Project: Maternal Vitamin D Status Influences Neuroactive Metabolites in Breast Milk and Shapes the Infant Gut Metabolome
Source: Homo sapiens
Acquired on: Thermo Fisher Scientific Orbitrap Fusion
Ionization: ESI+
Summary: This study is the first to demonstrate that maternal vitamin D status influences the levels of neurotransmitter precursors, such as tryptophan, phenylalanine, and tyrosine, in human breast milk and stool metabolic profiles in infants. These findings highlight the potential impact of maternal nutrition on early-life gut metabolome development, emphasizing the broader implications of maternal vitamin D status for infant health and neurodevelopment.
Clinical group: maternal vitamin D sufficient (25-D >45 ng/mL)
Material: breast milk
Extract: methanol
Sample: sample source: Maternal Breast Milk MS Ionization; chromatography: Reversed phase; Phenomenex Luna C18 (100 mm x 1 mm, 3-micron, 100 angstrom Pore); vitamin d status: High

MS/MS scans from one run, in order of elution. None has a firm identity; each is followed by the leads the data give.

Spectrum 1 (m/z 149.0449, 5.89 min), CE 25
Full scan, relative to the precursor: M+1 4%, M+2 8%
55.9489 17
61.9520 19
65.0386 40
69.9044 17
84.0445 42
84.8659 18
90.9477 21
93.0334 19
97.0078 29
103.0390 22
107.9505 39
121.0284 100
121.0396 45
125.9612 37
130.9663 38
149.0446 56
Losses from the precursor: CH2O2 to 103.0390. Fragments with one fitting formula: 103.0390 C4H7O3+, 84.0445 C4H6NO+.

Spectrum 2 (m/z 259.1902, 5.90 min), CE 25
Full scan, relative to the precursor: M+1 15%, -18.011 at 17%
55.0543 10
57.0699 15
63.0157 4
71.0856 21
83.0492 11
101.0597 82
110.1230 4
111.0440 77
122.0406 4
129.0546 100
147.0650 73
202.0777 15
[M+H]+ of C14H26O4; probably Mono(2-ethylhexyl) adipate, CCCCC(CC)COC(=O)CCCCC(=O)O or a near isomer.
Candidates for C14H26O4 [M+H]+, with the chance of each: Mono(2-ethylhexyl) adipate, CCCCC(CC)COC(=O)CCCCC(=O)O (20%); Diisobutyl adipate, CC(C)COC(=O)CCCCC(=O)OCC(C)C (4%); something else (76%)
Fragment ions: 147.0650: C6H11O4+; 129.0546: C6H9O3+; 111.0440: C6H7O2+; 101.0597: C5H9O2+; 83.0492: C5H7O+; 71.0856: C5H11+; 57.0699: C4H9+; 55.0543: C4H7+

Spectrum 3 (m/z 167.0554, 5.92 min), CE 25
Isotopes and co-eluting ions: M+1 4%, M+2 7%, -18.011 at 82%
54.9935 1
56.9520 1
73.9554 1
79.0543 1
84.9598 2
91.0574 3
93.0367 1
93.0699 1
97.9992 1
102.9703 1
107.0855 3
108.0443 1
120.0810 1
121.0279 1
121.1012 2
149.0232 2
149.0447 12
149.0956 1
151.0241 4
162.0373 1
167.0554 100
Reads as siloxane background ion.

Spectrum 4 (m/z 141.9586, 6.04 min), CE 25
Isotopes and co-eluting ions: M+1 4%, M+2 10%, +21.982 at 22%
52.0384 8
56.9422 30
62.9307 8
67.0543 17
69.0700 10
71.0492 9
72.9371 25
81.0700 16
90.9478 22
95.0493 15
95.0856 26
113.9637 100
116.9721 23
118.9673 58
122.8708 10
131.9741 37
Reads as inorganic or metal-containing ion.

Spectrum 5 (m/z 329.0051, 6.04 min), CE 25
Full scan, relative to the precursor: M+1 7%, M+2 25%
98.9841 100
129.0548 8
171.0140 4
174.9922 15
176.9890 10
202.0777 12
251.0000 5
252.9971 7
Ion formula probably C9H19Cl3O4P+. The selected precursor is its M+2 isotope peak.

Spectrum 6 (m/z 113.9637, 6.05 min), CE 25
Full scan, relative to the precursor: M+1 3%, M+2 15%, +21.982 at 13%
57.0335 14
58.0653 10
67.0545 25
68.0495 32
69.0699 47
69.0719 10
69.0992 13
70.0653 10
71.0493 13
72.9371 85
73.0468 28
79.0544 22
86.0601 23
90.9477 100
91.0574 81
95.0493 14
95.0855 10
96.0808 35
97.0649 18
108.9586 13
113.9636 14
Not annotated.

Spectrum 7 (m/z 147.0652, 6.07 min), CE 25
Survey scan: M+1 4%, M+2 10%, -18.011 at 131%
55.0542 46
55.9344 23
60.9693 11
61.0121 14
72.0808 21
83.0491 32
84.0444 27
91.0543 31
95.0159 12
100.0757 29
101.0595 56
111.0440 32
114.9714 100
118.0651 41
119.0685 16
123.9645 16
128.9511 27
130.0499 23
The ion is C6H11O4+. Much of the strong signal is not assigned to this ion.

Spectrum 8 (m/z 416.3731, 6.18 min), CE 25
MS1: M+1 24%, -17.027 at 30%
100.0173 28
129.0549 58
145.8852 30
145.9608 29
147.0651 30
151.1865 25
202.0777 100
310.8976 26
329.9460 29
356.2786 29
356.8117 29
Ion formula probably C24H50NO4+.

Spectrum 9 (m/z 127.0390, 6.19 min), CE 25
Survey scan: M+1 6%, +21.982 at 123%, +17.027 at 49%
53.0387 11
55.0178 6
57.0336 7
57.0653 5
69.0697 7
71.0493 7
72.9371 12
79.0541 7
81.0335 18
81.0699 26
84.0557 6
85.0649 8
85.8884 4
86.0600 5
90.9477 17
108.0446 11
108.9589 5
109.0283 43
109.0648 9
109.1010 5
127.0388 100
The ion is C6H7O3+. A better scan would help confirm this.

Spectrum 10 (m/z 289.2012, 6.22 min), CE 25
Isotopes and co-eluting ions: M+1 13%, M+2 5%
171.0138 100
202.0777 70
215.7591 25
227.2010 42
Ion formula probably C15H29O5+. Much of the strong signal is not assigned to this ion.

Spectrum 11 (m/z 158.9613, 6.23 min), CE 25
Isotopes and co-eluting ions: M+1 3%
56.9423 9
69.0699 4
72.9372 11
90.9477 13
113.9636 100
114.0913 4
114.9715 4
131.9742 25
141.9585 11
Reads as inorganic or metal-containing ion.

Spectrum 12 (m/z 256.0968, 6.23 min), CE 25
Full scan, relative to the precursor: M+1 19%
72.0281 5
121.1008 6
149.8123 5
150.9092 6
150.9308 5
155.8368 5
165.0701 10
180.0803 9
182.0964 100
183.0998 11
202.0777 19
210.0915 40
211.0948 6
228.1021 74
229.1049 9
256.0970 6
C15H14NO3+; most likely C15H13NO3 as [M+H]+. No structure assigned.
Candidates for C15H13NO3 [M+H]+, with the chance of each: O=Cc1ccc2n1C(Cc1ccccc1)C(=O)OC2 (18%); something else (82%)
Fragment ions: 256.0970: C15H14NO3+ (precursor); 228.1021: C14H14NO2+ (CO lost); 210.0915: C14H12NO+ (CH2O2 lost); 182.0964: C13H12N+ (C2H2O3 lost); 180.0803: C13H10N+ (C2H4O3 lost); 165.0701: C13H9+ (C2H5NO3 lost)

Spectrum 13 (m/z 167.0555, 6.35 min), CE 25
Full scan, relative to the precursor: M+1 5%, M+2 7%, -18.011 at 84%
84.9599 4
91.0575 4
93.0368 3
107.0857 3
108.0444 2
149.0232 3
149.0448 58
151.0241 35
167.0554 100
Reads as siloxane background ion.

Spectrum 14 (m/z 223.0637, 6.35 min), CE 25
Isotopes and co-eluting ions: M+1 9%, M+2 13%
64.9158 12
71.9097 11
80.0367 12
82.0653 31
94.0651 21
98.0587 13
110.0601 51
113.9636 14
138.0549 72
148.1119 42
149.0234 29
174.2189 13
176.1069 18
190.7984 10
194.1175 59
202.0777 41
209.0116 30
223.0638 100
Fragments with one fitting formula: 110.0601 C6H8NO+, 94.0651 C6H8N+, 82.0653 C5H8N+.

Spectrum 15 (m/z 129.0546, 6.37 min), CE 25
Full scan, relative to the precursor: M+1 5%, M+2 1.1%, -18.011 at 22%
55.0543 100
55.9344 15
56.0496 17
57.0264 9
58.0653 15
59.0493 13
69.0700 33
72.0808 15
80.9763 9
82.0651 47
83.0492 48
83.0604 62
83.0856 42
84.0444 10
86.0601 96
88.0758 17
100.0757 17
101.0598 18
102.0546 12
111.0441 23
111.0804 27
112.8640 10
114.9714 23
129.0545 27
The ion is C6H9O3+. May be an in-source fragment.

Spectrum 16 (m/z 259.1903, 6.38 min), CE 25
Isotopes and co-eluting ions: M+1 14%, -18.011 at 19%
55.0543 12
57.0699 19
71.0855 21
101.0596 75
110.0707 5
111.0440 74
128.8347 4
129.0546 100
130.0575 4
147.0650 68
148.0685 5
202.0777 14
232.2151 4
[M+H]+ of C14H26O4; probably Mono(2-ethylhexyl) adipate, CCCCC(CC)COC(=O)CCCCC(=O)O or a near isomer.
Candidates for C14H26O4 [M+H]+, with the chance of each: Mono(2-ethylhexyl) adipate, CCCCC(CC)COC(=O)CCCCC(=O)O (20%); Diisobutyl adipate, CC(C)COC(=O)CCCCC(=O)OCC(C)C (4%); something else (76%)
Fragment ions: 147.0650: C6H11O4+; 129.0546: C6H9O3+; 111.0440: C6H7O2+; 101.0596: C5H9O2+; 71.0855: C5H11+; 57.0699: C4H9+; 55.0543: C4H7+

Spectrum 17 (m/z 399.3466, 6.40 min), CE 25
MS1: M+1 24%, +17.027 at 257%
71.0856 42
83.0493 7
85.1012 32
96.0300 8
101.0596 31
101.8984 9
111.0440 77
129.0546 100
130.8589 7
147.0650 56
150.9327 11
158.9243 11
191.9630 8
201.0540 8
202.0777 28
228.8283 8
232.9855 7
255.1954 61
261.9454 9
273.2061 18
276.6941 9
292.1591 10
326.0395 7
C24H47O4+; most likely C24H46O4 as [M+H]+. No structure assigned.
Candidates for C24H46O4 [M+H]+, with the chance of each: bis(7-methyloctyl) hexanedioate, CC(C)CCCCCCOC(=O)CCCCC(=O)OCCCCCCC(C)C (21%); bis(3,5,5-trimethylhexyl) hexanedioate, CC(CCOC(=O)CCCCC(=O)OCCC(C)CC(C)(C)C)CC(C)(C)C (5%); something else (74%)
Fragment ions: 273.2061: C15H29O4+; 255.1954: C15H27O3+; 147.0650: C6H11O4+; 129.0546: C6H9O3+; 111.0440: C6H7O2+; 101.0596: C5H9O2+; 85.1012: C6H13+; 83.0493: C5H7O+; 71.0856: C5H11+

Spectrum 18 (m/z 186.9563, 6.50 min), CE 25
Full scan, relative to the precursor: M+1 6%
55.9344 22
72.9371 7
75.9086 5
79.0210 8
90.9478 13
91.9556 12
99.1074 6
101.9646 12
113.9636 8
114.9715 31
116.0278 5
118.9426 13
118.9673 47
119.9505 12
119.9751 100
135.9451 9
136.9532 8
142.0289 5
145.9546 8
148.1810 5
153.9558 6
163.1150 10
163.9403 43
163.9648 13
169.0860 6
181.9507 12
Reads as inorganic or metal-containing ion.

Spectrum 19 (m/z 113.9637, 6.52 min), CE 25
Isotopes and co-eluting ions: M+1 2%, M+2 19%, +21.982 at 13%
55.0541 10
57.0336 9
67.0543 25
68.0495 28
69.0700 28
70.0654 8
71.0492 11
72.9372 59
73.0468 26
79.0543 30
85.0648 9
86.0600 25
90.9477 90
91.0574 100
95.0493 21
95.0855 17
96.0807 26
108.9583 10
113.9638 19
Unassigned.
